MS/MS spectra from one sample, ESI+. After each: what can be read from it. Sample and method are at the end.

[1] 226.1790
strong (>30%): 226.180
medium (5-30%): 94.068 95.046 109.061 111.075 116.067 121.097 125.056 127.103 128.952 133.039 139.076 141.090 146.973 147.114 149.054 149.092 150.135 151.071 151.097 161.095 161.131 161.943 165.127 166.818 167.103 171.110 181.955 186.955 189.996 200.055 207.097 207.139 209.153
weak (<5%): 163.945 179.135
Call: Best ion formula, uncertain: C13H24NO2+. This scan alone may not settle the call. RT = 2.6 min

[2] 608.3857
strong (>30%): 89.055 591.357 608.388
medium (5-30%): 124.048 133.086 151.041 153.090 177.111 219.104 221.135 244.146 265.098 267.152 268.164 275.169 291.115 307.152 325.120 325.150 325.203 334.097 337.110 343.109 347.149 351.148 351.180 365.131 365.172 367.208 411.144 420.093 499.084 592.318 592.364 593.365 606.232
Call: Ion formula C26H58NO14+; adduct and structure open. This scan alone may not settle the call. RT = 2.6 min

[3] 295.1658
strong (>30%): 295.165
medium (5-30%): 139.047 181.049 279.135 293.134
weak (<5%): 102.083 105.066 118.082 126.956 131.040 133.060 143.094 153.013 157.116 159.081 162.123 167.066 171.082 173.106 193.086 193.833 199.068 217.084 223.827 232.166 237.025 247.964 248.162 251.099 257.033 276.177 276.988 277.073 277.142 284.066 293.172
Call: Ion formula C15H23N2O4+; adduct and structure open. This scan alone may not settle the call. RT = 2.7 min

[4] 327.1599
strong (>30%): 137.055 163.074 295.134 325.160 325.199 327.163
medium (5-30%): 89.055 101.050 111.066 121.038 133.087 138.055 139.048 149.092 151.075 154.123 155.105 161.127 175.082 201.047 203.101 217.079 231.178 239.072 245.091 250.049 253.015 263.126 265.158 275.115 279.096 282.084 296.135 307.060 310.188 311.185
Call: Neutral losses: CH4O to 295.134. By mass alone: 154.123 C9H16NO+. RT = 2.7 min

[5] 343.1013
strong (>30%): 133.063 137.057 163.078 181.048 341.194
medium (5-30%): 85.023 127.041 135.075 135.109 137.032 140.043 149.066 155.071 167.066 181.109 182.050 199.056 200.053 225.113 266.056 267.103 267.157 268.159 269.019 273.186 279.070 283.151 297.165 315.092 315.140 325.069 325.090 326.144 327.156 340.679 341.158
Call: Ion formula C15H19O9+; adduct and structure open. This scan alone may not settle the call. Much of the strong signal is not assigned to this ion. RT = 2.7 min

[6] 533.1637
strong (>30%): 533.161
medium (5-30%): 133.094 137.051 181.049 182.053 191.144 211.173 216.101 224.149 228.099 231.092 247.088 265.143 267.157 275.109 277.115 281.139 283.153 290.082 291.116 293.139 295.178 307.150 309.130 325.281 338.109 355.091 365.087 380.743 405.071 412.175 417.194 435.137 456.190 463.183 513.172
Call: Best ion formula, uncertain: C24H30NaO12+. Another ion of the same compound would help confirm this. RT = 2.7 min.
Fragment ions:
181.049 = C9H9O4+
191.144 = C13H19O+
265.143 = C15H21O4+
281.139 = C15H21O5+
293.139 = C16H21O5+
365.087 = C17H17O9+
533.161 = C24H30NaO12+ (precursor)

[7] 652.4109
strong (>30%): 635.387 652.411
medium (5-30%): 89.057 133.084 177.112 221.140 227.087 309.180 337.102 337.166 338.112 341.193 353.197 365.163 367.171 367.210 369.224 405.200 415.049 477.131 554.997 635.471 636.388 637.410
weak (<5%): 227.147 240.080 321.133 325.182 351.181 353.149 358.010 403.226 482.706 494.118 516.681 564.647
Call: Tentatively HO-PEG14-OH, OCCOCCOCCOCCOCCOCCOCCOCCOCCOCCOCCOCCOCCOCCO or a related isomer (C28H58O15, [M+NH4]+). RT = 2.7 min

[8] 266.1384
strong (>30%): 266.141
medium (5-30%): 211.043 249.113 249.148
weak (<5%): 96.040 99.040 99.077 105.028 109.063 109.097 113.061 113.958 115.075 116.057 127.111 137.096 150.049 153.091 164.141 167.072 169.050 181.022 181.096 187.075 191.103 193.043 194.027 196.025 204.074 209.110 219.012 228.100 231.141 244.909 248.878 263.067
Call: Best ion formula, uncertain: C14H20NO4+. Another ion of the same compound would help confirm this. RT = 2.7 min

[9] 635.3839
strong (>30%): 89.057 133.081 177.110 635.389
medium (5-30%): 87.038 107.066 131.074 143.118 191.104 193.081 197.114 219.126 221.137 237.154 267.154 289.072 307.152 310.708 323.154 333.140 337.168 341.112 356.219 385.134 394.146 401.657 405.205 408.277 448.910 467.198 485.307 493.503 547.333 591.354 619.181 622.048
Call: Ion formula C28H59O15+; adduct and structure open. This scan alone may not settle the call. Much of the strong signal is not assigned to this ion. RT = 2.7 min

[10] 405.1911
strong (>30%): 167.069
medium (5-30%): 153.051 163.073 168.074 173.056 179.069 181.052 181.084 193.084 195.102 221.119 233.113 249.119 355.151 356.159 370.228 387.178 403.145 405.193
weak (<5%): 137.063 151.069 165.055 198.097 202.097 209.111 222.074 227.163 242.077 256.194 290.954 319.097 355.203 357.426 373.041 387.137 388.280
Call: Ion C22H29O7+, likely [M+H]+ of C22H28O7; structure open. RT = 2.7 min.
Ranked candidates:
5,5'-Dimethoxysecoisolariciresinol, COc1cc(CC(CO)C(CO)Cc2cc(OC)c(O)c(OC)c2)cc(OC)c1O as [M+H-H2O]+ (0.08)
COc1cc(CC2COCC2Cc2cc(OC)c(O)c(OC)c2)cc(OC)c1O as [M+H]+ (in silico) (0.07)
COc1cc(CCC(=O)CC(O)CCc2cc(OC)c(O)c(OC)c2)ccc1O as [M+H]+ (0.04)
COc1cc(CCC2CC(O)CC(c3cc(OC)c(O)c(OC)c3)O2)ccc1O as [M+H]+ (0.04)
none of these (0.77)
Fragment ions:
163.073 = C10H11O2+
165.055 = C9H9O3+
167.069 = C9H11O3+
179.069 = C10H11O3+
181.084 = C10H13O3+
193.084 = C11H13O3+
195.102 = C11H15O3+
227.163 = C13H23O3+
355.151 = C21H23O5+ (loss of CH6O2)
387.178 = C22H27O6+ (loss of H2O)
405.193 = C22H29O7+ (precursor)

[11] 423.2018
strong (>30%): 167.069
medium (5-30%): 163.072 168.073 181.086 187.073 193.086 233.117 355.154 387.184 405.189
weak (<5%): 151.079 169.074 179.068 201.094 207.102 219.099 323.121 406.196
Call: [M+H]+ of C22H30O8; best candidate, uncertain: 5,5'-Dimethoxysecoisolariciresinol, COc1cc(CC(CO)C(CO)Cc2cc(OC)c(O)c(OC)c2)cc(OC)c1O. Likely class: Dibenzylbutane lignans. RT = 2.7 min.
Ranked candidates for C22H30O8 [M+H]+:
5,5'-Dimethoxysecoisolariciresinol, COc1cc(CC(CO)C(CO)Cc2cc(OC)c(O)c(OC)c2)cc(OC)c1O (0.57)
none of these (0.43)
Fragment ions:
167.069 = C9H11O3+
179.068 = C10H11O3+
181.086 = C10H13O3+
187.073 = C12H11O2+
193.086 = C11H13O3+
233.117 = C14H17O3+
355.154 = C21H23O5+ (loss of CH8O3)
405.189 = C22H29O7+ (loss of H2O)

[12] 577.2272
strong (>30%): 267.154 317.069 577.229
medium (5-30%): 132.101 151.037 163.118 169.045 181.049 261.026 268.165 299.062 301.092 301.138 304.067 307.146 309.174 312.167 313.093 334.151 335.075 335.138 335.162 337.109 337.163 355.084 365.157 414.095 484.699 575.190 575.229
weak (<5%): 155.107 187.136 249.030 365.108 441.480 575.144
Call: Best ion formula, uncertain: C27H38NaO12+. Another ion of the same compound would help confirm this. RT = 2.7 min.
Fragment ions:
155.107 = C9H15O2+
169.045 = C6H10NaO4+
181.049 = C9H9O4+
267.154 = C13H24NaO4+
299.062 = C9H15O11+
301.092 = C13H17O8+
301.138 = C16H22NaO4+
313.093 = C14H17O8+
317.069 = C9H17O12+
335.162 = C20H24NaO3+
577.229 = C27H38NaO12+ (precursor)

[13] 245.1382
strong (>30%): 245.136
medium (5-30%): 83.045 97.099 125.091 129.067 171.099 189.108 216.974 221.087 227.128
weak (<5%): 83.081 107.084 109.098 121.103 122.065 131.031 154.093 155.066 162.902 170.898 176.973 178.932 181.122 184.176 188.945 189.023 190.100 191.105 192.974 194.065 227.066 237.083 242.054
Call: Best ion formula, uncertain: C12H21O5+. RT = 2.7 min

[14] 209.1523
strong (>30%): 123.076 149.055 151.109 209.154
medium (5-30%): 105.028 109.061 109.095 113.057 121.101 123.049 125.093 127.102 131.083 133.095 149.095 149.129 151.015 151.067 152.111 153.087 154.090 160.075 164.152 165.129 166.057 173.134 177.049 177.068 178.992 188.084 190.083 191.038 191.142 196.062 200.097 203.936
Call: Ion formula C13H21O2+; adduct and structure open. This scan alone may not settle the call. Much of the strong signal is not assigned to this ion. RT = 2.7 min

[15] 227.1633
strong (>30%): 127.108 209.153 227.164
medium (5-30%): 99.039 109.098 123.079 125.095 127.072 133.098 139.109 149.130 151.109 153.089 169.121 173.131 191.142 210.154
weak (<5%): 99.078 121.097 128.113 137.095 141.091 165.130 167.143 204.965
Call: Ion C13H23O3+, likely [M+H]+ of C13H22O3; structure open. RT = 2.7 min.
Ranked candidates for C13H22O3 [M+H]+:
6,6-dimethyl-2,5,10-undecanetrione, CC(=O)CCCC(C)(C)C(=O)CCC(C)=O (0.19)
none of these (0.81)
Fragment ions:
123.079 = C8H11O+
125.095 = C8H13O+
139.109 = C9H15O+ (loss of C4H8O2)
149.130 = C11H17+ (loss of C2H6O3)
153.089 = C9H13O2+ (loss of C4H10O)
167.143 = C11H19O+ (loss of C2H4O2)
169.121 = C10H17O2+ (loss of C3H6O)
173.131 = C13H17+ (loss of 3 H2O)
191.142 = C13H19O+ (loss of 2 H2O)
209.153 = C13H21O2+ (loss of H2O)
227.164 = C13H23O3+ (precursor)

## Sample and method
Organism or sample type: Homo sapiens
MS platform: maXis
Clinical group: healthy
Material: skin
Title: DrugMetabolism
